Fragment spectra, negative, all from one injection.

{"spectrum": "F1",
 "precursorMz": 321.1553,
 "msms": [[59.0138,999,"C2H3O2-"],[97.0655,547,"C6H9O-"],[141.8172,455],[69.0151,402]]}
Call: Ion formula probably C14H25O8-. The spectrum may be mixed. RT = 1.9 min CE 30.

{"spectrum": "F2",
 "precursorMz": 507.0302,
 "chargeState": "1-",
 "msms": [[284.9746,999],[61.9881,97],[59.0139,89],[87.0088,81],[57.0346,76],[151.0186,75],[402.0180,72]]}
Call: Formula: undetermined. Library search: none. The spectrum may be mixed. RT = 1.9 min CE 30.

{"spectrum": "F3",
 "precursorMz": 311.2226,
 "msms": [[311.2234,999,"C18H31O4- precursor"],[171.1027,394,"C9H15O3-"],[158.0239,385],[87.0090,381,"C3H3O3-"]]}
Call: Ion formula probably C18H31O4-. The spectrum may be mixed. RT = 1.9 min CE 30.

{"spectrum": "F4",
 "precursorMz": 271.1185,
 "msms": [[271.1187,999,"C13H19O6- precursor"],[59.0139,528,"C2H3O2-"],[87.0088,347,"C3H3O3-"],[227.1287,338,"C12H19O4- (loss of CO2)"],[80.9774,242]]}
Call: Ion formula probably C13H19O6-. The spectrum may be mixed. RT = 1.9 min CE 30.

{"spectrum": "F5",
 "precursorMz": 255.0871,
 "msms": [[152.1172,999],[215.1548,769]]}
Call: Ion formula probably C12H15O6-. A better scan would help confirm this. The spectrum may be mixed. RT = 1.9 min CE 30.

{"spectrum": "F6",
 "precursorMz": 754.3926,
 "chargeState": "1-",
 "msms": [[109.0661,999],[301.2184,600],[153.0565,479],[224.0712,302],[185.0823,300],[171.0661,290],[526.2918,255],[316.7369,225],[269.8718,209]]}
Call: Formula: undetermined. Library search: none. RT = 1.9 min CE 30.

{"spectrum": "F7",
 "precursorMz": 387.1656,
 "msms": [[59.0137,999,"C2H3O2-"],[143.0728,198],[167.8671,181]]}
Call: Ion formula probably C18H27O9-. The spectrum may be mixed. RT = 1.9 min CE 30.

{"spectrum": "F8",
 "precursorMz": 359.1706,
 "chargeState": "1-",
 "msms": [[59.0140,999,"C2H3O2-"],[143.0702,195],[73.0294,190,"C3H5O2-"],[87.0082,184,"C3H3O3-"],[149.1336,157,"C11H17-"],[51.9675,150],[355.7845,142]]}
Call: Ion formula probably C17H27O8-. RT = 1.9 min CE 30.

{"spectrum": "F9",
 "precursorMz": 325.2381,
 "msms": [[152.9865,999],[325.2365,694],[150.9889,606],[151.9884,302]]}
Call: Ion formula probably C19H33O4-. A better scan would help confirm this. The spectrum may be mixed. RT = 1.9 min CE 30.

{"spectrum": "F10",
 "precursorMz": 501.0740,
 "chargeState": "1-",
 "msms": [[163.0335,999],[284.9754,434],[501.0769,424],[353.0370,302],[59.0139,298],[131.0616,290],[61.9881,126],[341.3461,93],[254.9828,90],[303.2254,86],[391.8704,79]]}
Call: Formula: undetermined. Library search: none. The spectrum may be mixed. RT = 1.9 min CE 30.

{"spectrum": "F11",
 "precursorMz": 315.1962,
 "msms": [[59.0138,999,"C2H3O2-"],[87.0089,238,"C3H3O3-"],[239.1205,149],[51.9480,140],[190.8978,137]]}
Call: Ion formula probably C20H27O3-. The spectrum may be mixed. RT = 1.9 min CE 30.

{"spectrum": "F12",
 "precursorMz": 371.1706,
 "msms": [[59.0138,999,"C2H3O2-"],[113.0612,306,"C6H9O2-"],[87.0089,261,"C3H3O3-"],[367.1506,253],[242.9673,252],[150.1114,223],[50.9317,217]]}
Call: Ion formula probably C18H27O8-. The spectrum may be mixed. RT = 1.9 min CE 30.

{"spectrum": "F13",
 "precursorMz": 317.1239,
 "msms": [[59.0139,999,"C2H3O2-"],[99.0452,770,"C5H7O2-"],[87.0090,507,"C3H3O3-"],[143.0725,342],[235.9749,305],[57.0347,277,"C3H5O-"],[100.9646,226],[217.8067,176]]}
Call: Ion formula C14H21O8-; adduct and structure open. A better scan would help confirm this. The spectrum may be mixed. RT = 1.9 min CE 30.

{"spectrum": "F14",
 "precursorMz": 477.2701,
 "msms": [[59.0136,999,"C2H3O2-"],[87.0091,330,"C3H3O3-"],[97.0658,290,"C6H9O-"],[113.0614,271,"C6H9O2-"],[83.0501,239,"C5H7O-"]]}
Call: Ion formula probably C23H41O10-. This ion alone may not settle the call. The spectrum may be mixed. RT = 1.9 min CE 30.

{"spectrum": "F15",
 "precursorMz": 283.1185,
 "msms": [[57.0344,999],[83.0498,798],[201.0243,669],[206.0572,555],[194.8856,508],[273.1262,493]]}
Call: Ion formula probably C14H19O6-. A better scan would help confirm this. The spectrum may be mixed. RT = 1.9 min CE 30.

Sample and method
Organism or sample type: Caenorhabditis elegans
Instrument: Thermo Orbitrap ID-X Tribrid
Medium: NGM plates with OP50, 51 mM NaCl
Material: whole worms (day 1 adults)
Genotype: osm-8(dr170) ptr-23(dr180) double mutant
Time: day 1 adult
Method: negative mode lipidomics, C18
This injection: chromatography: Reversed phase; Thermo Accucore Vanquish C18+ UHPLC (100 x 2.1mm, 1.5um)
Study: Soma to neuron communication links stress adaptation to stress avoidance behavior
